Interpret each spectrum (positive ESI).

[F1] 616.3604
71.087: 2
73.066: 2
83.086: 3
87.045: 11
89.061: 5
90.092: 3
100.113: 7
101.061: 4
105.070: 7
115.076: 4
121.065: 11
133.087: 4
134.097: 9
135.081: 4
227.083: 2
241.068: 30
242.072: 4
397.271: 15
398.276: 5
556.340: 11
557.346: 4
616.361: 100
Likely formula C33H55NO7 ([M+K]+, ion C33H55KNO7+). Class: Steroids and steroid derivatives. This ion alone may not settle the call. Confidence 0.83. RT 855 s.
Peak formulas, by exact mass: 616.361 = precursor | 556.340 = C31H51KNO5+ (loss of C2H4O2) | 397.271 = C21H42KO4+ | 227.083 = C13H16KO+ | 134.097 = C9H12N+ | 115.076 = C6H11O2+ | 105.070 = C8H9+ | 101.061 = C5H9O2+ | 100.113 = C6H14N+ | 90.092 = C4H12NO+ | 87.045 = C4H7O2+ | 83.086 = C6H11+ | 73.066 = C4H9O+ | 71.087 = C5H11+

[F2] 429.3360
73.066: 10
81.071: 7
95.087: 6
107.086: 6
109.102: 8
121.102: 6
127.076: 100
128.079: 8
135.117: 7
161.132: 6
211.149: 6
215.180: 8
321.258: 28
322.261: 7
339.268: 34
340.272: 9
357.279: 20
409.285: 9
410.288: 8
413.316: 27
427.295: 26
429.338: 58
Best ion formula, uncertain: C28H45O3+. Confidence 0.77. RT 856 s.
Peak formulas, by exact mass: 429.338 = precursor | 357.279 = C24H37O2+ (loss of C4H8O) | 339.268 = C24H35O+ (loss of C4H10O2) | 215.180 = C16H23+ | 211.149 = C16H19+ | 161.132 = C12H17+ | 135.117 = C10H15+ | 127.076 = C7H11O2+ | 121.102 = C9H13+ | 109.102 = C8H13+ | 107.086 = C8H11+ | 95.087 = C7H11+ | 81.071 = C6H9+ | 73.066 = C4H9O+

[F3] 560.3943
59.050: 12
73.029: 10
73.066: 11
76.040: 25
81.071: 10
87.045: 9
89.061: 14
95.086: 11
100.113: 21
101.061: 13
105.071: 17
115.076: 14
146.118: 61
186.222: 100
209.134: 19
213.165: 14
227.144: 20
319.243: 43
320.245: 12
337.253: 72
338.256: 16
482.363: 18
Best ion formula, uncertain: C33H54NO6+. This scan alone may not settle the call. Confidence 0.75. RT 856 s.
Peak formulas, by exact mass: 482.363 = C31H48NO3+ (loss of C2H6O3) | 337.253 = C24H33O+ | 227.144 = C16H19O+ | 213.165 = C16H21+ | 209.134 = C16H17+ | 186.222 = C12H28N+ | 146.118 = C7H16NO2+ | 115.076 = C6H11O2+ | 105.071 = C8H9+ | 101.061 = C5H9O2+ | 100.113 = C6H14N+ | 95.086 = C7H11+ | 87.045 = C4H7O2+ | 81.071 = C6H9+ | 76.040 = C2H6NO2+ | 73.066 = C4H9O+ | 73.029 = C3H5O2+ | 59.050 = C3H7O+

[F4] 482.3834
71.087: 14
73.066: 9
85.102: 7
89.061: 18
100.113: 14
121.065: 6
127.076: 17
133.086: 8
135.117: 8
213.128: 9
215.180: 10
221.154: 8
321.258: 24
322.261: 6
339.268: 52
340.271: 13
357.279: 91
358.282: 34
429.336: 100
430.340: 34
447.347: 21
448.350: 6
Likely CCC(O)COC(=O)CCC(C)C1CCC2C3CCC4CC(O)CCC4(C)C3CC(O)C12C or a close isomer (C28H48O5, [M+NH4]+). Much of the strong signal is not assigned to this ion. RT 856 s.

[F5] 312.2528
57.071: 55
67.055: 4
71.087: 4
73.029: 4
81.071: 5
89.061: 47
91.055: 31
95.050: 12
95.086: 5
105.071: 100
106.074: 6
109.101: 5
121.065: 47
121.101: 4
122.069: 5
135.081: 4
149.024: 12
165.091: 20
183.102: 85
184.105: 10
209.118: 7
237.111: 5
Tentatively NP-40, CC(C)(C)CC(C)(C)c1ccc(OCCOCCO)cc1 (C18H30O3, [M+NH4]+). Confidence 0.51. RT 858 s.
Peak formulas, by exact mass: 183.102 = C10H15O3+ | 165.091 = C10H13O2+ | 121.101 = C9H13+ | 109.101 = C8H13+ | 105.071 = C8H9+ | 95.086 = C7H11+ | 95.050 = C6H7O+ | 91.055 = C7H7+ | 81.071 = C6H9+ | 73.029 = C3H5O2+ | 71.087 = C5H11+ | 57.071 = C4H9+
Chance of each structure for C18H30O3 [M+NH4]+: NP-40, CC(C)(C)CC(C)(C)c1ccc(OCCOCCO)cc1, p=0.51 | 2-[2-[2-(2,4,4-trimethylpentan-2-yl)phenoxy]ethoxy]ethanol, CC(C)(C)CC(C)(C)c1ccccc1OCCOCCO, p=0.04 | something else, p=0.45

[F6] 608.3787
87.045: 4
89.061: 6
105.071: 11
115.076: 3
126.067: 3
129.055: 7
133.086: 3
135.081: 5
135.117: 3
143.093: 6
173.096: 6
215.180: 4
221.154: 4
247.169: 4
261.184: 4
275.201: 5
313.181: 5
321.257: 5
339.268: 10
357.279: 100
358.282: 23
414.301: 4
Ion formula C33H54NO9+; adduct and structure open. Class: Steroids and steroid derivatives. This scan alone may not settle the call. Confidence 0.93. RT 858 s.
Peak formulas, by exact mass: 357.279 = C24H37O2+ | 339.268 = C24H35O+ | 321.257 = C24H33+ | 313.181 = C20H25O3+ | 275.201 = C18H27O2+ | 221.154 = C14H21O2+ | 173.096 = C12H13O+ | 129.055 = C6H9O3+ | 105.071 = C8H9+ | 87.045 = C4H7O2+

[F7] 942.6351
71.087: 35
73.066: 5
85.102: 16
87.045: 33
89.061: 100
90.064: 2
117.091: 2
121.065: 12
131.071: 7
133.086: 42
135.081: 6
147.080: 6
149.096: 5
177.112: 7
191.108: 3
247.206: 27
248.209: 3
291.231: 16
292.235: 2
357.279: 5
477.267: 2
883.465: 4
Tentatively CCCCCCCCCc1ccc(OCCOCCOCCOCCOCCOCCOCCOCCOCCOCCOCCOCCOCCOCCOCCOCCO)cc1 or a related isomer (C47H88O17, [M+NH4]+). Confidence 0.52. RT 858 s.
Peak formulas, by exact mass: 357.279 = C24H37O2+ | 291.231 = C19H31O2+ | 247.206 = C17H27O+ | 177.112 = C8H17O4+ | 149.096 = C10H13O+ | 147.080 = C10H11O+ | 133.086 = C6H13O3+ | 131.071 = C6H11O3+ | 89.061 = C4H9O2+ | 87.045 = C4H7O2+ | 85.102 = C6H13+ | 73.066 = C4H9O+ | 71.087 = C5H11+
Chance of each structure for C47H88O17 [M+NH4]+: CCCCCCCCCc1ccc(OCCOCCOCCOCCOCCOCCOCCOCCOCCOCCOCCOCCOCCOCCOCCOCCO)cc1, p=0.37 | CCCCCCC(C)(C)c1ccc(OCCOCCOCCOCCOCCOCCOCCOCCOCCOCCOCCOCCOCCOCCOCCOCCO)cc1, p=0.07 | CCCCCC(C)(CC)c1ccc(OCCOCCOCCOCCOCCOCCOCCOCCOCCOCCOCCOCCOCCOCCOCCOCCO)cc1, p=0.06 | CCCC(C)(CC(C)C)c1ccc(OCCOCCOCCOCCOCCOCCOCCOCCOCCOCCOCCOCCOCCOCCOCCOCCO)cc1, p=0.06 | something else, p=0.44

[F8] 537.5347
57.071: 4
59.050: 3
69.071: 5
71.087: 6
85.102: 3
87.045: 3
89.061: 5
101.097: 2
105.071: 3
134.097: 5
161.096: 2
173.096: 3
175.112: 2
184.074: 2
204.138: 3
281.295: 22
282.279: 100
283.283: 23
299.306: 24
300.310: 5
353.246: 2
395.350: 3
Tentatively N-[2-(hexadecanoylamino)ethyl]hexadecanamide, CCCCCCCCCCCCCCCC(=O)NCCNC(=O)CCCCCCCCCCCCCCC or a related isomer (C34H68N2O2, [M+H]+). Class: Fatty Acyls. Confidence 0.64. RT 859 s.
Peak formulas, by exact mass: 299.306 = C18H39N2O+ | 282.279 = C18H36NO+ | 281.295 = C18H37N2+ | 134.097 = C9H12N+ | 71.087 = C5H11+ | 69.071 = C5H9+
Chance of each structure for C34H68N2O2 [M+H]+: N-[2-(hexadecanoylamino)ethyl]hexadecanamide, CCCCCCCCCCCCCCCC(=O)NCCNC(=O)CCCCCCCCCCCCCCC, p=0.64 | something else, p=0.36

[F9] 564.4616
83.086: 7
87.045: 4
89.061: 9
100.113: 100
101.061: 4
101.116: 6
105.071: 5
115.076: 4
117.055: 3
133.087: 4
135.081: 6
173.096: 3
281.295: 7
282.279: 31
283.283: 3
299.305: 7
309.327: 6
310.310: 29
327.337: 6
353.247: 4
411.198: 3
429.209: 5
By mass alone: 105.071 C8H9+, 100.113 C6H14N+, 89.061 C4H9O2+, 83.086 C6H11+. RT 859 s.

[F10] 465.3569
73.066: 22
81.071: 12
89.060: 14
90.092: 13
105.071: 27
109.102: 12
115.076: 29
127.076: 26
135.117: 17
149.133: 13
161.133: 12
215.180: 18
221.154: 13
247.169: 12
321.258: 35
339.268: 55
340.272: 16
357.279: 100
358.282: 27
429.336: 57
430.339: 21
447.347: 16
Ion formula C28H49O5+; adduct and structure open. Class: Steroids and steroid derivatives. Confidence 1.00. RT 859 s.
Peak formulas, by exact mass: 447.347 = C28H47O4+ (loss of H2O) | 429.336 = C28H45O3+ (loss of 2 H2O) | 247.169 = C16H23O2+ | 221.154 = C14H21O2+ | 215.180 = C16H23+ | 161.133 = C12H17+ | 149.133 = C11H17+ | 135.117 = C10H15+ | 127.076 = C7H11O2+ | 115.076 = C6H11O2+ | 109.102 = C8H13+ | 105.071 = C8H9+ | 81.071 = C6H9+ | 73.066 = C4H9O+

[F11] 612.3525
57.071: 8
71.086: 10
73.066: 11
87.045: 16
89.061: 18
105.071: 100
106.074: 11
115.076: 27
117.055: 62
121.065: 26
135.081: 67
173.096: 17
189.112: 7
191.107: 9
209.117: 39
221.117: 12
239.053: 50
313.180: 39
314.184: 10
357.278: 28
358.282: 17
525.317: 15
By mass alone: 117.055 C5H9O3+, 115.076 C6H11O2+, 105.071 C8H9+, 89.061 C4H9O2+, 87.045 C4H7O2+, 73.066 C4H9O+, 71.086 C5H11+. Possible markers: 89.061 (polyethylene glycol unit). RT 860 s.

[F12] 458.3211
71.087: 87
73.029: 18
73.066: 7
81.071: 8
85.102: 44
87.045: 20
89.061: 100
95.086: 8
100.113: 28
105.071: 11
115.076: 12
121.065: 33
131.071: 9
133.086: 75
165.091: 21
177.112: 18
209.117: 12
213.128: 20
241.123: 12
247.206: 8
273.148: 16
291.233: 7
Tentative formulas, best first: C23H44N3O6+ (96% of fragment height). By mass alone: 133.086 C6H13O3+, 131.071 C6H11O3+, 115.076 C6H11O2+, 105.071 C8H9+, 100.113 C6H14N+, 95.086 C7H11+, 89.061 C4H9O2+, 87.045 C4H7O2+, 85.102 C6H13+, 81.071 C6H9+, 73.066 C4H9O+, 73.029 C3H5O2+, 71.087 C5H11+. Possible markers: 133.086 (polyethylene glycol unit), 89.061 (polyethylene glycol unit). RT 860 s.

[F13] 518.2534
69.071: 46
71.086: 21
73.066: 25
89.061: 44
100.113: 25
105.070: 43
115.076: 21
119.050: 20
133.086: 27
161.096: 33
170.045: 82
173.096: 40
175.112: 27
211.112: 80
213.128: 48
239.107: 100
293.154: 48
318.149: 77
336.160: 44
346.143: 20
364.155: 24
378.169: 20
By mass alone: 115.076 C6H11O2+, 105.070 C8H9+, 100.113 C6H14N+, 89.061 C4H9O2+, 73.066 C4H9O+, 71.086 C5H11+. Possible markers: 89.061 (polyethylene glycol unit). RT 860 s.

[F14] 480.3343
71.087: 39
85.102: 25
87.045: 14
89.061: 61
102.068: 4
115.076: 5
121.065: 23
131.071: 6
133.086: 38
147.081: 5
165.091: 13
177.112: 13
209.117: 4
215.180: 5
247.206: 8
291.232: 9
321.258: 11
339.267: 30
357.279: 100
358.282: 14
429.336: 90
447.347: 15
By mass alone: 133.086 C6H13O3+, 131.071 C6H11O3+, 89.061 C4H9O2+, 87.045 C4H7O2+, 85.102 C6H13+, 71.087 C5H11+. Possible markers: 133.086 (polyethylene glycol unit), 89.061 (polyethylene glycol unit). RT 861 s.

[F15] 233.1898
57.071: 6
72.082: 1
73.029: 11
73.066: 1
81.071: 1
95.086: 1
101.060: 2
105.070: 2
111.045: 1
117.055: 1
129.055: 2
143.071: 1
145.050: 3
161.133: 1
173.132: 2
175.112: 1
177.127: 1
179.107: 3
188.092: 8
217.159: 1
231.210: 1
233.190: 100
Best ion formula, uncertain: C16H25O+. This spectrum alone may not be enough to confirm it. RT 862 s.

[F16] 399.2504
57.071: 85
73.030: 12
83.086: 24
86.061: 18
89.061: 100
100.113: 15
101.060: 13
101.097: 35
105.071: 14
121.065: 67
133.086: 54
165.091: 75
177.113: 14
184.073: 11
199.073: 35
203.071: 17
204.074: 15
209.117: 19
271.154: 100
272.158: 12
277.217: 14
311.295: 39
Likely Tri(butoxyethyl)phosphate, CCCCOCCOP(=O)(OCCOCCCC)OCCOCCCC or a close isomer (C18H39O7P, [M+H]+). Confidence 0.85. RT 862 s.
Peak formulas, by exact mass: 209.117 = C12H17O3+ | 199.073 = C6H16O5P+ | 184.073 = C9H12O4+• | 177.113 = C8H17O4+ | 165.091 = C10H13O2+ | 133.086 = C6H13O3+ | 105.071 = C8H9+ | 101.097 = C6H13O+ | 101.060 = C5H9O2+ | 89.061 = C4H9O2+ | 83.086 = C6H11+ | 73.030 = C3H5O2+ | 57.071 = C4H9+
Chance of each structure for C18H39O7P [M+H]+: Tri(butoxyethyl)phosphate, CCCCOCCOP(=O)(OCCOCCCC)OCCOCCCC, p=0.48 | tris(2-butan-2-yloxyethyl) phosphate, CCC(C)OCCOP(=O)(OCCOC(C)CC)OCCOC(C)CC, p=0.03 | something else, p=0.49

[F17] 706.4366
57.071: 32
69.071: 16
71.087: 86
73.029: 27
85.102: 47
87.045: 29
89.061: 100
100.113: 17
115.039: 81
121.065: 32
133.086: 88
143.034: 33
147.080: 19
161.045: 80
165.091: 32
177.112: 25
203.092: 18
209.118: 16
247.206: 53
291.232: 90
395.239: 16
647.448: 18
Tentative formulas, best first: C35H64NO13+ (92% of fragment height). If C35H64NO13+: fragments: 291.232 C19H31O2+, 247.206 C17H27O+, 209.118 C12H17O3+, 203.092 C9H15O5+, 177.112 C8H17O4+, 165.091 C10H13O2+, 161.045 C6H9O5+, 147.080 C10H11O+, 143.034 C6H7O4+, 133.086 C6H13O3+, 115.039 C5H7O3+, 89.061 C4H9O2+, 87.045 C4H7O2+, 85.102 C6H13+, 73.029 C3H5O2+, 71.087 C5H11+, 69.071 C5H9+, 57.071 C4H9+. RT 862 s.

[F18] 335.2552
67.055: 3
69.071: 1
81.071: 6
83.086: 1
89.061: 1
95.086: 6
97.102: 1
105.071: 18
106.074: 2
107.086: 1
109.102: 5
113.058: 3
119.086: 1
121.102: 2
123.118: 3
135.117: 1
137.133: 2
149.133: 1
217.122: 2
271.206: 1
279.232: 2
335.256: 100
Tentative formulas, best first: C19H36NaO3+ (82% of fragment height). By mass alone: 137.133 C10H17+, 135.117 C10H15+, 123.118 C9H15+, 121.102 C9H13+, 109.102 C8H13+, 107.086 C8H11+, 105.071 C8H9+, 97.102 C7H13+, 95.086 C7H11+, 89.061 C4H9O2+, 83.086 C6H11+, 81.071 C6H9+. RT 863 s.

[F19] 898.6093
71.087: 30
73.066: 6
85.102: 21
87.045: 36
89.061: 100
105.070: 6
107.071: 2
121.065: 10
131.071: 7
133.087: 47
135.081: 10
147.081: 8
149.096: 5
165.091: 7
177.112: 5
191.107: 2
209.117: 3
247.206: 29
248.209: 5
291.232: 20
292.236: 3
Tentatively CCCCCCCCCc1ccc(OCCOCCOCCOCCOCCOCCOCCOCCOCCOCCOCCOCCOCCOCCOCCO)cc1 or a related isomer (C45H84O16, [M+NH4]+). Confidence 0.52. RT 864 s.
Peak formulas, by exact mass: 291.232 = C19H31O2+ | 247.206 = C17H27O+ | 177.112 = C8H17O4+ | 165.091 = C10H13O2+ | 149.096 = C10H13O+ | 147.081 = C10H11O+ | 133.087 = C6H13O3+ | 131.071 = C6H11O3+ | 105.070 = C8H9+ | 89.061 = C4H9O2+ | 87.045 = C4H7O2+ | 85.102 = C6H13+ | 73.066 = C4H9O+ | 71.087 = C5H11+
Chance of each structure for C45H84O16 [M+NH4]+: CCCCCCCCCc1ccc(OCCOCCOCCOCCOCCOCCOCCOCCOCCOCCOCCOCCOCCOCCOCCO)cc1, p=0.39 | CCC(C)CCC(CC)c1ccc(OCCOCCOCCOCCOCCOCCOCCOCCOCCOCCOCCOCCOCCOCCOCCO)cc1, p=0.04 | something else, p=0.57

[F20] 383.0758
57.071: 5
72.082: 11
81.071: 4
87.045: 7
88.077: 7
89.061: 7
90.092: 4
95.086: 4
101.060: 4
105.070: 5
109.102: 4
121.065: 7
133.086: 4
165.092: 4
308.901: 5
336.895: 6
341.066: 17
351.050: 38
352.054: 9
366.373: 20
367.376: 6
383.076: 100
Precursor loses CH4O to 351.050, C2H2O to 341.066. By mass alone: 133.086 C6H13O3+, 109.102 C8H13+, 105.070 C8H9+, 101.060 C5H9O2+, 95.086 C7H11+, 90.092 C4H12NO+, 89.061 C4H9O2+, 88.077 C4H10NO+, 87.045 C4H7O2+, 81.071 C6H9+, 72.082 C4H10N+. Possible markers: 89.061 (polyethylene glycol unit). RT 864 s.

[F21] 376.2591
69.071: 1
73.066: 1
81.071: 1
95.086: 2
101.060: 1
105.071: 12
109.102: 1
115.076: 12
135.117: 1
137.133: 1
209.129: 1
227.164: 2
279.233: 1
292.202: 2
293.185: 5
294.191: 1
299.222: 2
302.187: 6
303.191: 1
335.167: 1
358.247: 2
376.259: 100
Tentatively CC(C)(C)C(=O)Nc1cc(NC(=O)C(C)(C)C)cc(NC(=O)C(C)(C)C)c1 or a related isomer (C21H33N3O3, [M+H]+). Confidence 0.51. RT 865 s.
Peak formulas, by exact mass: 376.259 = precursor | 302.187 = C17H24N3O2+ (loss of C4H10O) | 292.202 = C16H26N3O2+ (loss of C5H8O) | 279.233 = C18H31O2+ (loss of C3H3N3O) | 227.164 = C13H23O3+ | 209.129 = C11H17N2O2+ | 137.133 = C10H17+ | 135.117 = C10H15+ | 115.076 = C6H11O2+ | 109.102 = C8H13+ | 105.071 = C8H9+ | 101.060 = C5H9O2+ | 95.086 = C7H11+ | 81.071 = C6H9+ | 73.066 = C4H9O+ | 69.071 = C5H9+
Chance of each structure for C21H33N3O3 [M+H]+: CC(C)(C)C(=O)Nc1cc(NC(=O)C(C)(C)C)cc(NC(=O)C(C)(C)C)c1, p=0.22 | something else, p=0.78

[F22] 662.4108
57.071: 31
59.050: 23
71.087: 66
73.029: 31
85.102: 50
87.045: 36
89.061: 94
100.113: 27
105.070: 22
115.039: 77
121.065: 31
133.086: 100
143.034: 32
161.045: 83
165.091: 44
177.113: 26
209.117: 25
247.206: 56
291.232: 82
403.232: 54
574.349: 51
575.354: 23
Best ion formula, uncertain: C33H60NO12+. Confidence 0.55. RT 865 s.
Peak formulas, by exact mass: 574.349 = C33H50O8+• | 403.232 = C20H35O8+ | 291.232 = C19H31O2+ | 247.206 = C17H27O+ | 209.117 = C12H17O3+ | 177.113 = C8H17O4+ | 165.091 = C10H13O2+ | 161.045 = C6H9O5+ | 143.034 = C6H7O4+ | 133.086 = C6H13O3+ | 115.039 = C5H7O3+ | 105.070 = C8H9+ | 100.113 = C6H14N+ | 89.061 = C4H9O2+ | 87.045 = C4H7O2+ | 85.102 = C6H13+ | 73.029 = C3H5O2+ | 71.087 = C5H11+ | 59.050 = C3H7O+ | 57.071 = C4H9+

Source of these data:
Source: Fusarium fujikuroi
MS platform: Q Exactive
Medium: low-nitrogen ICI medium (6 mM NH4NO3)
Treatment: conditioned medium of R. solanacearum GMI1000 (ralsolamycin producer)
Material: culture extract
Data set: Fusarium
